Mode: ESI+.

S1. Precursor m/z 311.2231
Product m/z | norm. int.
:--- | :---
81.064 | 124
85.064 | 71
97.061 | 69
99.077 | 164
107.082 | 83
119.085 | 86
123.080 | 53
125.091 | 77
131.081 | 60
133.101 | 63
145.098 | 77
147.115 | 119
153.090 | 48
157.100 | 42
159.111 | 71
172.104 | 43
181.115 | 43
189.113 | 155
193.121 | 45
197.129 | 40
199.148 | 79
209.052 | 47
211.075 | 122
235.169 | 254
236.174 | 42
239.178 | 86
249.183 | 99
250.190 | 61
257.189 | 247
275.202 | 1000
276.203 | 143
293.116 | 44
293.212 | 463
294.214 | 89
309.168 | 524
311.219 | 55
Mass differences fit H2O to 293.212, 2 H2O to 275.202, 3 H2O to 257.189. Assigned ions: 293.212 C18H29O3+, 275.202 C18H27O2+. C18H31O4+; most likely C18H30O4 as [M+H]+. No structure assigned. Elutes at 169 s.

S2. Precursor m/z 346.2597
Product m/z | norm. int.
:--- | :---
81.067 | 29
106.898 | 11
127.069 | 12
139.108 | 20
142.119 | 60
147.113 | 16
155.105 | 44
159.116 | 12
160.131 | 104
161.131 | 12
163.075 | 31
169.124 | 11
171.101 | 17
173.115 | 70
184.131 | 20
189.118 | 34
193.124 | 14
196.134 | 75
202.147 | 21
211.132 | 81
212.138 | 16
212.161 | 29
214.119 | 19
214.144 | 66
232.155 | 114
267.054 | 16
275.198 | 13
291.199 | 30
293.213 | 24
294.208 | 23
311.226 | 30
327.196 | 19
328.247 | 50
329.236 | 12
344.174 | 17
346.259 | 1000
Mass differences fit H2O to 328.247. Ion formula C18H36NO5+; adduct and structure open. This scan alone may not settle the call. Elutes at 182 s.

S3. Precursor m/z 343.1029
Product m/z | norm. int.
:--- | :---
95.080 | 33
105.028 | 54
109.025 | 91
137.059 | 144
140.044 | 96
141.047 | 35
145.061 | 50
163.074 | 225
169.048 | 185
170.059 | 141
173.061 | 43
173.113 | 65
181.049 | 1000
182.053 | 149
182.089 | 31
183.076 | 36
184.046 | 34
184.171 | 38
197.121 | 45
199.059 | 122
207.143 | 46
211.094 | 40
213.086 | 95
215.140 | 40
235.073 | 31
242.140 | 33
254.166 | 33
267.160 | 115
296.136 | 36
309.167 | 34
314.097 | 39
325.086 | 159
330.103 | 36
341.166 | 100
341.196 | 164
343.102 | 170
Mass differences fit C6H10O5 to 181.049. Best ion formula, uncertain: C15H19O9+. This scan alone may not settle the call. Elutes at 171 s.

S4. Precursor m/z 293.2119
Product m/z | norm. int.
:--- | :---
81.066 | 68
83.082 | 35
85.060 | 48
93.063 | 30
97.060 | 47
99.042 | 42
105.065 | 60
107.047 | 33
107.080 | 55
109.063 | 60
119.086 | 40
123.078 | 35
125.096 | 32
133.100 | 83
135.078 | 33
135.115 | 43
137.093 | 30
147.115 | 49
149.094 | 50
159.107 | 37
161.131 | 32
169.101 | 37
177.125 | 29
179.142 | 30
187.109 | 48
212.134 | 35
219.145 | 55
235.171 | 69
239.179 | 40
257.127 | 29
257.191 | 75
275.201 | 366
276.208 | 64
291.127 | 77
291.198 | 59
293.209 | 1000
Mass differences fit H2O to 275.201, 2 H2O to 257.191, 3 H2O to 239.179. Peaks explained: 275.201 C18H27O2+, 257.191 C18H25O+, 133.100 C10H13+. Best ion formula, uncertain: C18H29O3+. Elutes at 169 s.

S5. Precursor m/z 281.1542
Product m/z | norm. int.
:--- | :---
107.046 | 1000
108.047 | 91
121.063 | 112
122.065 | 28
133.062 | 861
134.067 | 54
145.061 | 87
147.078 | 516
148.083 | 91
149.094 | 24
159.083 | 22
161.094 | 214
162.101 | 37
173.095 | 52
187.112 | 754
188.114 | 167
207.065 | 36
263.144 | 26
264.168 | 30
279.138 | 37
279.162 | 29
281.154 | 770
Best ion formula, uncertain: C19H21O2+. This scan alone may not settle the call. Elutes at 179 s.

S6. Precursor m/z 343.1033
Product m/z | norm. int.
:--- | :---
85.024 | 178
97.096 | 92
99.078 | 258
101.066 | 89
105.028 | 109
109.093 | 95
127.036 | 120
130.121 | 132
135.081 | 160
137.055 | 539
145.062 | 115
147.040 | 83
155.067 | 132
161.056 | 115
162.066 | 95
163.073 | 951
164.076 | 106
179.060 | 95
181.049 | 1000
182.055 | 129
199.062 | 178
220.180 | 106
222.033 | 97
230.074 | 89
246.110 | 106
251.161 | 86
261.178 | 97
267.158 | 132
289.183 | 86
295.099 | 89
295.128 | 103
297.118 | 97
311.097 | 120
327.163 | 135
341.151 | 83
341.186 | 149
Mass differences fit C6H10O5 to 181.049. Best ion formula, uncertain: C15H19O9+. This scan alone may not settle the call. Elutes at 172 s.

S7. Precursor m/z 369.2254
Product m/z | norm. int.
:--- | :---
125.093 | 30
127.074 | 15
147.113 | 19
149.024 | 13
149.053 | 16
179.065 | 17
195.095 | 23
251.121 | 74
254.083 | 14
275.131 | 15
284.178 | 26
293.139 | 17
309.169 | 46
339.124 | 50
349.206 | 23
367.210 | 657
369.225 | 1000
Best ion formula, uncertain: C20H33O6+. Another ion of the same compound would help confirm this. Elutes at 179 s.

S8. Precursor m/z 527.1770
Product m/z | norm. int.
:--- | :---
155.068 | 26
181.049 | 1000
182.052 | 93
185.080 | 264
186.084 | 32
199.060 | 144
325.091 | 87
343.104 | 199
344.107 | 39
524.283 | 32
Assigned ions: 343.104 C15H19O9+, 325.091 C15H17O8+, 199.060 C9H11O5+, 185.080 C9H13O4+, 181.049 C9H9O4+. Tentatively COc1cc(C(=O)OCC2OC(Oc3cc(OC)c(OC)c(OC)c3)C(O)C(O)C2O)cc(OC)c1O or a related isomer (C24H30O13, [M+H]+). Class: Tannins. Elutes at 172 s.
Candidates for C24H30O13 [M+H]+, with the chance of each: COc1cc(C(=O)OCC2OC(Oc3cc(OC)c(OC)c(OC)c3)C(O)C(O)C2O)cc(OC)c1O, p=12%; COc1cc(OC)c(OC2OC(COC(=O)c3cc(OC)c(O)c(OC)c3)C(O)C(O)C2O)c(OC)c1 (in silico), p=4%; something else, p=84%

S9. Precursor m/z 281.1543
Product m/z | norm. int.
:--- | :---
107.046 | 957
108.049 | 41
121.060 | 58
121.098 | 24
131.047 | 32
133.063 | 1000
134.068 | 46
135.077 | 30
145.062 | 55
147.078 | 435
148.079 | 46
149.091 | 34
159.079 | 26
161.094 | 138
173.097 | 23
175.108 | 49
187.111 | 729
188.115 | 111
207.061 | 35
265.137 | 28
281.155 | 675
Best ion formula, uncertain: C19H21O2+. This scan alone may not settle the call. Elutes at 180 s.
Candidates for C19H20O2 [M+H]+, with the chance of each: 4-O-Methylhonokiol, C=CCc1ccc(O)c(-c2ccc(OC)c(CC=C)c2)c1, p=24%; [1,1'-Biphenyl]-4-ol, 2'-methoxy-3,5'-di-2-propenyl-, C=CCc1ccc(OC)c(-c2ccc(O)c(CC=C)c2)c1, p=3%; something else, p=73%

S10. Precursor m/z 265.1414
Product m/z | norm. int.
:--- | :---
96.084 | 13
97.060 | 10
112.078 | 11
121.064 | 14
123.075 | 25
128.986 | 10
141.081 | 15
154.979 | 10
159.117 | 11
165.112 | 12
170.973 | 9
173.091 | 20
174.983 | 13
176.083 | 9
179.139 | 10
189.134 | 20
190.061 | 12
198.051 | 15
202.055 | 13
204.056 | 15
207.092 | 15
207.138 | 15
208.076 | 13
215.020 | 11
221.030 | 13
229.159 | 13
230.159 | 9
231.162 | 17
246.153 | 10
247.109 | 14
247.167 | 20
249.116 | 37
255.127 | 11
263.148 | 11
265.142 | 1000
Mass differences fit C3H2O3 to 179.139. Best ion formula, uncertain: C15H21O4+. This scan alone may not settle the call. Elutes at 172 s.

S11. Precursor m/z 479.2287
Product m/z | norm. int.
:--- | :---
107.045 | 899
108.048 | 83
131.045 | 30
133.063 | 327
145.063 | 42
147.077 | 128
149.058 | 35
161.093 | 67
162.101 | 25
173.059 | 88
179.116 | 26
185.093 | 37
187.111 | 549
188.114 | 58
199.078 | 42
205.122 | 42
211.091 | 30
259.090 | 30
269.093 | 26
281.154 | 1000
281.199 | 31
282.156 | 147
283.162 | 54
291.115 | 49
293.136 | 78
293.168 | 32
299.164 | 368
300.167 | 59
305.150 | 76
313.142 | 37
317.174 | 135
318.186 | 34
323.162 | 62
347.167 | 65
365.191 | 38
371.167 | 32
Mass differences fit C6H10O5 to 317.174, C6H12O6 to 299.164. Fragments: 299.164 C19H23O3+, 281.154 C19H21O2+, 187.111 C13H15O+. Tentatively OCC1OC(OC(CCc2ccc(O)cc2)CC(O)CCc2ccc(O)cc2)C(O)C(O)C1O or a related isomer (C25H34O9, [M+H]+). Class: Diarylheptanoids. Elutes at 167 s.
Candidates for C25H34O9 [M+H]+, with the chance of each: OCC1OC(OC(CCc2ccc(O)cc2)CC(O)CCc2ccc(O)cc2)C(O)C(O)C1O, p=32%; OCC1OC(OC(CCc2ccc(O)cc2)C(O)CCCc2ccc(O)cc2)C(O)C(O)C1O, p=4%; something else, p=64%

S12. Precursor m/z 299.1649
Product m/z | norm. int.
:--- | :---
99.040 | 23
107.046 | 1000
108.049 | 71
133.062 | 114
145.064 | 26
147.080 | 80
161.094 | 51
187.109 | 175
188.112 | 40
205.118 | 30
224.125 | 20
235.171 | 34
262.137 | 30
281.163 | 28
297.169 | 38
Ion formula C19H23O3+; adduct and structure open. This scan alone may not settle the call. Much of the strong signal is not assigned to this ion. Elutes at 180 s.

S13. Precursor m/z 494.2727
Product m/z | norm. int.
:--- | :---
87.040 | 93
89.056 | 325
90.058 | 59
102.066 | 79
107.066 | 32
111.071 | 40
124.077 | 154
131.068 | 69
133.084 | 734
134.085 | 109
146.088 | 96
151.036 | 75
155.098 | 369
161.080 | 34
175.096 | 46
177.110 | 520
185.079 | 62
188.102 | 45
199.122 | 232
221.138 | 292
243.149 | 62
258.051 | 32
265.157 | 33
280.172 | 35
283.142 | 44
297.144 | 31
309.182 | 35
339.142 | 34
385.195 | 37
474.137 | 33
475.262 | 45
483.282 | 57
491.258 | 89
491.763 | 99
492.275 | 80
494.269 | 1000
Best ion formula, uncertain: C26H40NO8+. Another ion of the same compound would help confirm this. Elutes at 174 s.

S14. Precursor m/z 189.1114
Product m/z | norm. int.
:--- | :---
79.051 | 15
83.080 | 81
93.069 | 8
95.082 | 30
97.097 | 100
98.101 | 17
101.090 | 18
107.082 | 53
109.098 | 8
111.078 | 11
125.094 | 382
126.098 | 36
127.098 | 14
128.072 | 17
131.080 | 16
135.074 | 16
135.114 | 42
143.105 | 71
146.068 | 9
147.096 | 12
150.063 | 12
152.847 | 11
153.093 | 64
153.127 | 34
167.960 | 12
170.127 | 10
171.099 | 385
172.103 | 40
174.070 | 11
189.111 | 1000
Mass differences fit H2O to 171.099, CH2O2 to 143.105, CH2O2 + H2O to 125.094. Main product ions: 171.099 C9H15O3+, 143.105 C8H15O2+. Tentatively Azelaic acid, O=C(O)CCCCCCCC(=O)O (C9H16O4, [M+H]+). Elutes at 169 s.

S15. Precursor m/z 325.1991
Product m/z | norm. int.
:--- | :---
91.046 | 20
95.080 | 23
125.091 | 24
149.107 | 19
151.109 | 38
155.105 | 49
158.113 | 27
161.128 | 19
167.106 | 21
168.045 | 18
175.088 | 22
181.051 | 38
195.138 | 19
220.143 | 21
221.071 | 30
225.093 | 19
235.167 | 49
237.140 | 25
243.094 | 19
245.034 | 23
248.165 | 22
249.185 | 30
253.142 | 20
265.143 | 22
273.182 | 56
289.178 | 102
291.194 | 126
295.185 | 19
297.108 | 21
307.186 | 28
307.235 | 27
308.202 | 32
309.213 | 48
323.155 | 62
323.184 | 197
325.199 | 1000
Mass differences fit H2O to 307.186, 2 H2O to 289.178. Best ion formula, uncertain: C16H30NaO5+. This scan alone may not settle the call. Elutes at 174 s.

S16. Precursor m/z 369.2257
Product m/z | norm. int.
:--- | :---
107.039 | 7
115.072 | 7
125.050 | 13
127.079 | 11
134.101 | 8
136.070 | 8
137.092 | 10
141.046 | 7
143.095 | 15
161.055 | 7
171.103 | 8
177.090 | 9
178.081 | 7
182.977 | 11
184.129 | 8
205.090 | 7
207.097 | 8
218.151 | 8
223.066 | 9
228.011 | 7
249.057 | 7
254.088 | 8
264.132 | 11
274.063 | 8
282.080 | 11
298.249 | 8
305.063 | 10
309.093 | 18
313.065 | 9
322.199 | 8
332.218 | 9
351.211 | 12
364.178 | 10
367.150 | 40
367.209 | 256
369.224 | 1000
Best ion formula, uncertain: C20H33O6+. Another ion of the same compound would help confirm this. Elutes at 170 s.

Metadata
Species: Homo sapiens
MS platform: maXis
Study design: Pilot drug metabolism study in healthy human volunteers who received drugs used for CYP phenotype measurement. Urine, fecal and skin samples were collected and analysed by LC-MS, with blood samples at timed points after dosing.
Clinical group: healthy
Material: skin
Data set: DrugMetabolism
